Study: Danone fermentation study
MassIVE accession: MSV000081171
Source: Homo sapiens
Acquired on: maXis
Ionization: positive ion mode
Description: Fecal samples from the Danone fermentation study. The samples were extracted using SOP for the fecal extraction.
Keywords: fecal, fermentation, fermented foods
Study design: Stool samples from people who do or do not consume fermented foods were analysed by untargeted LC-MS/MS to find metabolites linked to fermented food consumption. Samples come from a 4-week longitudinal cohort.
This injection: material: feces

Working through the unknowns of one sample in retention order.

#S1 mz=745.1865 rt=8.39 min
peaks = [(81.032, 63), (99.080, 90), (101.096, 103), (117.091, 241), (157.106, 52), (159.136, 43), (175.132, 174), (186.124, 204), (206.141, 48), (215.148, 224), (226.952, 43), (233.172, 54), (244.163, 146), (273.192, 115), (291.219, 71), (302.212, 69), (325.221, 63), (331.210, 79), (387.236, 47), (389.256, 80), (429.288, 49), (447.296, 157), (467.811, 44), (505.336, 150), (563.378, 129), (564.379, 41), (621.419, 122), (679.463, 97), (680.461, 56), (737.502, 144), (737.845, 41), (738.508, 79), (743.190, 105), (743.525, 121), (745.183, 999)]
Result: Low-mass fragments fit 117.091 C6H13O2+, 101.096 C6H13O+.

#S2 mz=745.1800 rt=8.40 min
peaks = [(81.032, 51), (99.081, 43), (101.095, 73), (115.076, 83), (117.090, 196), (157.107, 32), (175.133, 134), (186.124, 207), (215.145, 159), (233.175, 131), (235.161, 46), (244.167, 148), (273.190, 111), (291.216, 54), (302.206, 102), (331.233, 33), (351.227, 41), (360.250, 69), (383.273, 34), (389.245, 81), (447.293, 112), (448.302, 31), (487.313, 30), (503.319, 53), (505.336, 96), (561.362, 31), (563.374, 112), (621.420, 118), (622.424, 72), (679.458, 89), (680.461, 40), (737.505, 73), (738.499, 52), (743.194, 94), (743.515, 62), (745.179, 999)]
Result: Low-mass fragments fit 157.107 C6H13N4O+, 115.076 C6H11O2+.

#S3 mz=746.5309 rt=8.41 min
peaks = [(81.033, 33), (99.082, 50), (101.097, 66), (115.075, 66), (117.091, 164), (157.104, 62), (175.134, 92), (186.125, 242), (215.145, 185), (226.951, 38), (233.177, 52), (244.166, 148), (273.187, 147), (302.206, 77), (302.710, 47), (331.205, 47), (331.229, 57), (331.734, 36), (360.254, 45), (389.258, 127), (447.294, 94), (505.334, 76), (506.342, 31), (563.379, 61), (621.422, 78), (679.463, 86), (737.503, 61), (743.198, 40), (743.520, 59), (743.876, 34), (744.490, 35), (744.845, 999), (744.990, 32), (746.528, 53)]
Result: Low-mass fragments fit 117.091 C6H13O2+, 101.097 C6H13O+.

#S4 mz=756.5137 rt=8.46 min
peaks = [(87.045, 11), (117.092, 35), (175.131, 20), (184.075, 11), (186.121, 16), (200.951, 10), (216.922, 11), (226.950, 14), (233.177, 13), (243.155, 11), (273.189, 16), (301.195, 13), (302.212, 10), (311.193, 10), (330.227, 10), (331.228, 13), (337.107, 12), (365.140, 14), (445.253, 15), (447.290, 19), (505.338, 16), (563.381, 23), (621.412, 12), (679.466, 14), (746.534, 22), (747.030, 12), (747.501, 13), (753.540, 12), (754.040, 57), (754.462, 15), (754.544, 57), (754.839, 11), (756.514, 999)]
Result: Tentative composition C41H75NO9P+. This scan alone may not settle the call.

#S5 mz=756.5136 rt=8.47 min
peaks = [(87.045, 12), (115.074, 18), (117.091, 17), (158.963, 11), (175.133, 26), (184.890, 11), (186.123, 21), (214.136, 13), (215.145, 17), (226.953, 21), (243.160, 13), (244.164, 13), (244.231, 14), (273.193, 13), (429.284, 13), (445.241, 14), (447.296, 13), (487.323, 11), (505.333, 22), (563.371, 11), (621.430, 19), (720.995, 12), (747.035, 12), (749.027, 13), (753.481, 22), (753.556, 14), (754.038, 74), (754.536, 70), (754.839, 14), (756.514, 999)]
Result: Tentative composition C41H75NO9P+. This scan alone may not settle the call.

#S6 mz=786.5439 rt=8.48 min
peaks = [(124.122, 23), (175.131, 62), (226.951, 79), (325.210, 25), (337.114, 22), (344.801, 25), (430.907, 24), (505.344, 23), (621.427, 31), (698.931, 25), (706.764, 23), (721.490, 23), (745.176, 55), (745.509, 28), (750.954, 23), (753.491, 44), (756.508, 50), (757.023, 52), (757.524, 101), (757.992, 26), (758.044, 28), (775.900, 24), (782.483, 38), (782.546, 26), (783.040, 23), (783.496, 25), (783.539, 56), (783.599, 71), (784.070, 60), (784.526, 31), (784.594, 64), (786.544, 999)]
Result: Tentative composition C46H77NO7P+. This scan alone may not settle the call.

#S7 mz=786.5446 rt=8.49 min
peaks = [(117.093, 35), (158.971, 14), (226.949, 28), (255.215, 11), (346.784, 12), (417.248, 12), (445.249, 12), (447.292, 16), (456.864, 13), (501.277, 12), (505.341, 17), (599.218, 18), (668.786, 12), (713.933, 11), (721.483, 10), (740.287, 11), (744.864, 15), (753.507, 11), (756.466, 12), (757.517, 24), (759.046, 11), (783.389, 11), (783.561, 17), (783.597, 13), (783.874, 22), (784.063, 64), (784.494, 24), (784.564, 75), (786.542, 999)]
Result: Tentative composition C46H77NO7P+. This scan alone may not settle the call.

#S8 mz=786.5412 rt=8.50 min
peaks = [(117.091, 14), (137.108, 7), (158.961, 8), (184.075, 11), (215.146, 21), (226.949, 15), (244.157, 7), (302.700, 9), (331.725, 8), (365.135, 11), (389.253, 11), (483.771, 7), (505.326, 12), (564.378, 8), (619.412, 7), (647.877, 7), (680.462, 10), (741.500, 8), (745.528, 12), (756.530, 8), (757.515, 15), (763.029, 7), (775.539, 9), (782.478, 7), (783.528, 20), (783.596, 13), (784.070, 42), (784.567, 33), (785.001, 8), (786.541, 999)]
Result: Tentative composition C46H77NO7P+. This scan alone may not settle the call.

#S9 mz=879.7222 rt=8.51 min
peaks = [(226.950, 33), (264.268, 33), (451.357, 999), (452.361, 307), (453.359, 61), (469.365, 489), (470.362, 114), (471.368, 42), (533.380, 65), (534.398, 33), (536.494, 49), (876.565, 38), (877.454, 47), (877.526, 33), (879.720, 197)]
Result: Tentative composition C58H96NaO4+. Confidence 0.88.
Fragment ions: m/z 451.357 C31H47O2+ | m/z 879.720 C58H96NaO4+ precursor

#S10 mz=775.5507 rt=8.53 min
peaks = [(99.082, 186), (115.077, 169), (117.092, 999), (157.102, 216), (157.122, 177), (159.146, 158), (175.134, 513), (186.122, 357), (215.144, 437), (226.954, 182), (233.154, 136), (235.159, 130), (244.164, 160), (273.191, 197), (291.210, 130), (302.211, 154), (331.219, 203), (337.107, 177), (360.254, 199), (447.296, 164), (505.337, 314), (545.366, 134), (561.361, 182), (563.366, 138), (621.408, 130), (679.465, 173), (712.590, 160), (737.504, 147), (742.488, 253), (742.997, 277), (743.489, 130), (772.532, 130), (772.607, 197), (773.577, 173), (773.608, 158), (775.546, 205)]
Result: Low-mass fragments fit 157.122 C9H17O2+, 117.092 C6H13O2+.

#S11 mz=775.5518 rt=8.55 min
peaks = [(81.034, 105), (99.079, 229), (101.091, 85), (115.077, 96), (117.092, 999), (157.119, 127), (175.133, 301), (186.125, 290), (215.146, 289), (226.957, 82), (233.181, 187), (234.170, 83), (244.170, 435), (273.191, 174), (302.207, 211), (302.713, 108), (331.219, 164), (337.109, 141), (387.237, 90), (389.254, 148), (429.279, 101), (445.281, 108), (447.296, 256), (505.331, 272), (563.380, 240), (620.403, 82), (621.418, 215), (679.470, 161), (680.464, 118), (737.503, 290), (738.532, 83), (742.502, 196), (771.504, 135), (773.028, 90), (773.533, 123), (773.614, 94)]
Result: Low-mass fragments fit 117.092 C6H13O2+, 81.034 C5H5O+.

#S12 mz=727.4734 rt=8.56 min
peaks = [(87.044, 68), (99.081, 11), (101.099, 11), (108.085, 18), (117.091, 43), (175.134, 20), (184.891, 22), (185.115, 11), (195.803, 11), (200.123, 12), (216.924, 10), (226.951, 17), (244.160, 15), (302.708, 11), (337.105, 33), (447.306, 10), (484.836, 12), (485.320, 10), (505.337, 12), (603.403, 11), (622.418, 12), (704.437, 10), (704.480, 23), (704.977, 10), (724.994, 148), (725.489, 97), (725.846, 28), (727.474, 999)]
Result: Low-mass fragments fit 117.091 C6H13O2+, 99.081 C6H11O+, 87.044 C4H7O2+.

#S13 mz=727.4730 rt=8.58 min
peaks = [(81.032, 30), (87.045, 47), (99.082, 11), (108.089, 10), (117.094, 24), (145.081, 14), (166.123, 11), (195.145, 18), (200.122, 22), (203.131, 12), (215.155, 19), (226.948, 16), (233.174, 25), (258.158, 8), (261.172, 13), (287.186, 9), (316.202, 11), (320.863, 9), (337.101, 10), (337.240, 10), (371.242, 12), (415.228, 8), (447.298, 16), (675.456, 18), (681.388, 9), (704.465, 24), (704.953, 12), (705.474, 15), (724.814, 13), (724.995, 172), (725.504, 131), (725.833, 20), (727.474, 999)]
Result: Low-mass fragments fit 166.123 C10H16NO+, 87.045 C4H7O2+.

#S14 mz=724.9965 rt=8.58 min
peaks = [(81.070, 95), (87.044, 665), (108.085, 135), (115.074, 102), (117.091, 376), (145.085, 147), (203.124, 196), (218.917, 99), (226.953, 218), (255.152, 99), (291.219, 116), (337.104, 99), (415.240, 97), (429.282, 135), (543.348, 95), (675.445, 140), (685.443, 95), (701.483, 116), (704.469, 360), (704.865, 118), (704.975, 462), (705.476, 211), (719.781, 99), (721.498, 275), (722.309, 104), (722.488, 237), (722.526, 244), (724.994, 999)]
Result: Low-mass fragments fit 117.091 C6H13O2+, 87.044 C4H7O2+, 81.070 C6H9+.

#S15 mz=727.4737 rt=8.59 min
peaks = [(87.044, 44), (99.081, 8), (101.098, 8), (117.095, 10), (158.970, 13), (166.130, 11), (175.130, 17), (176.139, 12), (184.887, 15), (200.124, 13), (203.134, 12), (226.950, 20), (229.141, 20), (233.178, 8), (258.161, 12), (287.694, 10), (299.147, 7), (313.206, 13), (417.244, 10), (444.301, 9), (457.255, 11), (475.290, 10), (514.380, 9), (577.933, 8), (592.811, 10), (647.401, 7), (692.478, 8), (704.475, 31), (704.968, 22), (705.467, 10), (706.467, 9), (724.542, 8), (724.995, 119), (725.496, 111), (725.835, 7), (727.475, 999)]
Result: Low-mass fragments fit 99.081 C6H11O+, 87.044 C4H7O2+.

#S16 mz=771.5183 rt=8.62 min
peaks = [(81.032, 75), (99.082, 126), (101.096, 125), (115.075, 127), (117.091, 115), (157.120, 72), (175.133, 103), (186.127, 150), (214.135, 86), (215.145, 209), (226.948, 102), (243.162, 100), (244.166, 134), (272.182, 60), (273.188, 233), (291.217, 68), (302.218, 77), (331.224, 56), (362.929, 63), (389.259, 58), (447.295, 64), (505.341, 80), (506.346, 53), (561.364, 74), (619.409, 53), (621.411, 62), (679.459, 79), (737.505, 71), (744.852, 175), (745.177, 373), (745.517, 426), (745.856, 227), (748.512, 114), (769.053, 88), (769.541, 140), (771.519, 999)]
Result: Low-mass fragments fit 117.091 C6H13O2+, 115.075 C6H11O2+, 101.096 C6H13O+.
